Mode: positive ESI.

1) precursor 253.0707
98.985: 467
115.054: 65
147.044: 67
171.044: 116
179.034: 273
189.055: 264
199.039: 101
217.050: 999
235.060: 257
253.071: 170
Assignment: C12H13O6+; most likely C12H12O6 as [M+H]+. No structure assigned. CE 27.5.
Annotated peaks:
253.071 C12H13O6+ precursor
235.060 C12H11O5+ loss of H2O
217.050 C12H9O4+ loss of 2 H2O
199.039 C12H7O3+ loss of 3 H2O
189.055 C11H9O3+ loss of CH2O2 + H2O
179.034 C9H7O4+ loss of C3H6O2
171.044 C11H7O2+ loss of CH6O4
147.044 C9H7O2+ loss of C3H6O4
115.054 C9H7+ loss of C3H6O6

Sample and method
Study organism: Persicaria chinensis
Mass spectrometer: Q Exactive
Data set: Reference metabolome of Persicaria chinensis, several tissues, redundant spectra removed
